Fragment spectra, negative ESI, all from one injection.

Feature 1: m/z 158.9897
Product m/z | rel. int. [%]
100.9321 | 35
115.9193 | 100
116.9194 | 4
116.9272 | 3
Likely inorganic or metal-containing ion. Estimated probability 0.80. The spectrum may be mixed. It comes off at 9.3 min. CE 21.5.

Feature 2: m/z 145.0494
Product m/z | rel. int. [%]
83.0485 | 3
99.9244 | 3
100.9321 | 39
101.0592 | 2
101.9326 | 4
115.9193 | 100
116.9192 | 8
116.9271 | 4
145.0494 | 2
Likely inorganic or metal-containing ion. Estimated probability 0.80. The spectrum may be mixed. It comes off at 9.4 min. CE 21.5.

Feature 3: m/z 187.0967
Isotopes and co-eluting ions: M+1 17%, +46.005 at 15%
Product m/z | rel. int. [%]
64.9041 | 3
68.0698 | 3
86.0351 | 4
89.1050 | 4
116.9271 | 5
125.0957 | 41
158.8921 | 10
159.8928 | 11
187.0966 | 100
Likely inorganic or metal-containing ion. A better scan would help confirm this. Estimated probability 0.78. It comes off at 9.4 min. CE 21.5.

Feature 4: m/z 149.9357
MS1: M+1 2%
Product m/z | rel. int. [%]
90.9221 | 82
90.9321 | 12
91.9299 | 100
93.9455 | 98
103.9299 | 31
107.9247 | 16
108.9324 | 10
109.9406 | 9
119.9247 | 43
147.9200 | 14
Likely inorganic or metal-containing ion. Estimated probability 0.80. It comes off at 9.4 min. CE 21.5.

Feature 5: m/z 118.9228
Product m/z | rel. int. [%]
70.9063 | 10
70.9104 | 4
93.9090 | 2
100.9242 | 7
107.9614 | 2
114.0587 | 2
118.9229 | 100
Likely inorganic or metal-containing ion. Estimated probability 0.80. The spectrum may be mixed. It comes off at 9.4 min. CE 21.5.

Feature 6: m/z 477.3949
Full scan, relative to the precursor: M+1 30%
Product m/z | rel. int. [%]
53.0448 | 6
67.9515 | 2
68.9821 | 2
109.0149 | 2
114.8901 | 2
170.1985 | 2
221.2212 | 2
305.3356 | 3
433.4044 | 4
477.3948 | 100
Ion formula probably C30H53O4-. A better scan would help confirm this. It comes off at 9.4 min. CE 21.5.

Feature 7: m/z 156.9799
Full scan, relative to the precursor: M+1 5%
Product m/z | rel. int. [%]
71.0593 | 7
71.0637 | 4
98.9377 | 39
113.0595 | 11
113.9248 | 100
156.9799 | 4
Likely inorganic or metal-containing ion. Estimated probability 0.80. It comes off at 9.4 min. CE 21.5.

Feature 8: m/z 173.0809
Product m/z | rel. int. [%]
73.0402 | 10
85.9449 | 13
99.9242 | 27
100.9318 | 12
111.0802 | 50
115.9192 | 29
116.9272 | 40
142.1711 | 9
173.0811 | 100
Likely inorganic or metal-containing ion. Estimated probability 0.80. It comes off at 9.4 min. CE 21.5.

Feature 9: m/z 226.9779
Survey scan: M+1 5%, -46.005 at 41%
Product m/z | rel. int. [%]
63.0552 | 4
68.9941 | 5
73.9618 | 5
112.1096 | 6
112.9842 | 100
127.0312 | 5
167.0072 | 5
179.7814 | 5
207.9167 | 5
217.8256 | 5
Likely inorganic or metal-containing ion. A better scan would help confirm this. Estimated probability 0.78. It comes off at 9.4 min. CE 21.5.

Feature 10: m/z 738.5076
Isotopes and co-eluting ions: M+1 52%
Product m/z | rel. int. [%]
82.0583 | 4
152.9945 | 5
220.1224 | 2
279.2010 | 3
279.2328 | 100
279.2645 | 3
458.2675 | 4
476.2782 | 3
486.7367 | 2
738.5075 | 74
Ion C41H73NO8P-, likely [M-H]- of C41H74NO8P; structure open. Likely class: Glycerophospholipids. Estimated probability 0.97. It comes off at 9.4 min. CE 21.5.
Fragment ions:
738.5075 precursor
279.2328 C18H31O2-
Structure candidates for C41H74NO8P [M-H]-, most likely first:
LNAPE 18:2/N-18:2, CCCCCC=CCC=CCCCCCCCC(=O)NCCOP(=O)(O)OCC(O)COC(=O)CCCCCCCC=CCC=CCCCCC: 0.30
something else: 0.70

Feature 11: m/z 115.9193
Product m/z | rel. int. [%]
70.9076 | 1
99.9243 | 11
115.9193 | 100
Likely inorganic or metal-containing ion. A better scan would help confirm this. Estimated probability 0.78. It comes off at 9.4 min. CE 21.5.

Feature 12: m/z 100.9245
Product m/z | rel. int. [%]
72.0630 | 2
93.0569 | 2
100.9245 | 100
Likely inorganic or metal-containing ion. A better scan would help confirm this. Estimated probability 0.78. The spectrum may be mixed. It comes off at 9.4 min. CE 21.5.

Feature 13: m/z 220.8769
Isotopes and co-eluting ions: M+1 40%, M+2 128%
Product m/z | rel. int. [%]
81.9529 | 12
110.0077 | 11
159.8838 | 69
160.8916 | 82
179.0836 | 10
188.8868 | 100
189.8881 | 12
Likely inorganic or metal-containing ion. Estimated probability 0.80. It comes off at 9.4 min. CE 21.5.

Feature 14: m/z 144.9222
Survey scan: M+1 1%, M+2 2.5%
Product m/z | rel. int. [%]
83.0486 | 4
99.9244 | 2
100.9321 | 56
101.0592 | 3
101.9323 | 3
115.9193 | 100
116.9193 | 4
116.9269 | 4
Likely inorganic or metal-containing ion. Estimated probability 0.80. It comes off at 9.4 min. CE 21.5.

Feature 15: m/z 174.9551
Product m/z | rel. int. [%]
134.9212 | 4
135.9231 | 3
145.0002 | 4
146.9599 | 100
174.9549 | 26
Likely inorganic or metal-containing ion. Estimated probability 0.65. It comes off at 9.4 min. CE 21.5.

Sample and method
Organism or sample type: Solanum lycopersicum
Acquired on: Thermo Q Exactive Plus Orbitrap
Extract: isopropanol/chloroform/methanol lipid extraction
Method: C30 reversed phase, negative mode
Treatment: control (no waterlogging)
Strain: Moneymaker
Material: roots
Sample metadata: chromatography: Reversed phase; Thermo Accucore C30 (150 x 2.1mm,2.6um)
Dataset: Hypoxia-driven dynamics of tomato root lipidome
